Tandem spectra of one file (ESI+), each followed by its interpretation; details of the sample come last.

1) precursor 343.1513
**over 50%** 163.075 [C10H11O2+ (loss of C10H12O3)]
**15 to 50%** 341.261 / 163.038 [C9H7O3+ (loss of C11H16O2)] / 111.104 / 105.036
**up to 15%** 341.317 / 164.078
Call: [M+H]+ of C20H22O5; best candidate, uncertain: Di(propylene glycol) dibenzoate, CC(COCC(C)OC(=O)c1ccccc1)OC(=O)c1ccccc1. Likely class: Benzene and substituted derivatives. A better scan would help confirm this. (p = 0.57). It comes off at 8.8 min.
Chance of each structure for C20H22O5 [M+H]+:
  Di(propylene glycol) dibenzoate, CC(COCC(C)OC(=O)c1ccccc1)OC(=O)c1ccccc1: 57%
  2-(2-benzoyloxypropoxy)propyl benzoate, CC(COC(=O)c1ccccc1)OCC(C)OC(=O)c1ccccc1: 10%
  3-(3-benzoyloxypropoxy)propyl benzoate, O=C(OCCCOCCCOC(=O)c1ccccc1)c1ccccc1: 9%
  2-(1-benzoyloxypropan-2-yloxy)propyl benzoate, CC(COC(=O)c1ccccc1)OC(C)COC(=O)c1ccccc1: 8%
  other: 16%

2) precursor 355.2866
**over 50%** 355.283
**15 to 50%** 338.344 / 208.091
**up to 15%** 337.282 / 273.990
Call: Best ion formula, uncertain: C21H39O4+. A better scan would help confirm this. It comes off at 8.9 min.

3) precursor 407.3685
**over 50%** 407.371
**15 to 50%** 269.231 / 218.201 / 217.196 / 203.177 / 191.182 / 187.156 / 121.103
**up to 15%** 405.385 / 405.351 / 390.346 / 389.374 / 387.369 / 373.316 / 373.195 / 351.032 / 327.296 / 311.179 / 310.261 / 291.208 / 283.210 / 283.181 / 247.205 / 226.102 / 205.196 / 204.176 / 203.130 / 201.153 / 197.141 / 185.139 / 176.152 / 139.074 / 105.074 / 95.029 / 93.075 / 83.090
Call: Best ion formula, uncertain: C30H47+. A better scan would help confirm this. It comes off at 8.9 min.

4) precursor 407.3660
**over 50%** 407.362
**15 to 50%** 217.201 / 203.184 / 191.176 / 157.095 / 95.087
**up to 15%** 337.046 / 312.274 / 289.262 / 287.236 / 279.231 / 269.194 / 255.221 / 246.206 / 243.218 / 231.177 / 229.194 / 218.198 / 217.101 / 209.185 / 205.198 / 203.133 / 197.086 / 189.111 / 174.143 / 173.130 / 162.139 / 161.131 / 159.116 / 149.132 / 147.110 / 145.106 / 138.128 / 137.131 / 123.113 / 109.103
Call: Fragments with one fitting formula: 138.128 C9H16N+, 95.087 C7H11+. It comes off at 9.0 min.

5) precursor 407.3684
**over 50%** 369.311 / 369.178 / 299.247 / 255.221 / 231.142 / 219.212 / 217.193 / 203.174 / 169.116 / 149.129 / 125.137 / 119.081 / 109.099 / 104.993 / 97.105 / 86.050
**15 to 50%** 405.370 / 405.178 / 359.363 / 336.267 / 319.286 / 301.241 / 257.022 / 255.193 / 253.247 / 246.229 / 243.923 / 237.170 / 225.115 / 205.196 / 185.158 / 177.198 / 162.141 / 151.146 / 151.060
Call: Best ion formula, uncertain: C30H47+. A better scan would help confirm this. Some main peaks are unassigned, so the spectrum may be mixed. It comes off at 9.0 min.

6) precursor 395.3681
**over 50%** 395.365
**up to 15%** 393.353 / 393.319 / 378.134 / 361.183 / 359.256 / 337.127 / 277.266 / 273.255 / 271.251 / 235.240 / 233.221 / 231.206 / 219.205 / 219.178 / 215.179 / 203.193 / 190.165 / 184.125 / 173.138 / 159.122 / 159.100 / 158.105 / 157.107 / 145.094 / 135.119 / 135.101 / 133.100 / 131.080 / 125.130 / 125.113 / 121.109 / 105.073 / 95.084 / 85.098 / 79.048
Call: Best ion formula, uncertain: C29H47+. A better scan would help confirm this. It comes off at 9.0 min.

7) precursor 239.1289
**over 50%** 163.074 [C10H11O2+ (loss of C3H8O2)]
**15 to 50%** 179.082 / 105.034 [C7H5O+ (loss of C6H14O3)] / 105.007
Call: Ion C13H19O4+, likely [M+H]+ of C13H18O4; structure open. Likely class: Benzene and substituted derivatives. A better scan would help confirm this. (p = 0.87). It comes off at 9.0 min.
Chance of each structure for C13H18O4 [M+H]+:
  1-(2-hydroxypropoxy)propan-2-yl benzoate, CC(O)COCC(C)OC(=O)c1ccccc1: 29%
  3-(3-hydroxypropoxy)propyl benzoate, O=C(OCCCOCCCO)c1ccccc1: 10%
  2-(2-hydroxypropoxy)propyl benzoate, CC(O)COC(C)COC(=O)c1ccccc1: 5%
  1-(1-hydroxypropan-2-yloxy)propan-2-yl benzoate, CC(CO)OCC(C)OC(=O)c1ccccc1: 5%
  2-(1-hydroxypropan-2-yloxy)propyl benzoate, CC(CO)OC(C)COC(=O)c1ccccc1: 3%
  other: 48%

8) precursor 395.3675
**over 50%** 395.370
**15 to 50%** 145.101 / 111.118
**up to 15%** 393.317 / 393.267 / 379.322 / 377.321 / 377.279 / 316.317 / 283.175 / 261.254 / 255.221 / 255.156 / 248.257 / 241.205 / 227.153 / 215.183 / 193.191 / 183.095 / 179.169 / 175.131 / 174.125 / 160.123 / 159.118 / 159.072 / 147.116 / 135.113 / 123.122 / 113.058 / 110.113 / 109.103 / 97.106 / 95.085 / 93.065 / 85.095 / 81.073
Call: Best ion formula, uncertain: C29H47+. A better scan would help confirm this. It comes off at 9.0 min.

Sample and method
Sample origin: Homo sapiens
Acquired on: maXis
Run details: clinical group: deceased; extract: 80% methanol; treatment: decomposition of donor body outdoors; material: skin swab; method: reverse phase C18, positive ESI, maXis II
Study: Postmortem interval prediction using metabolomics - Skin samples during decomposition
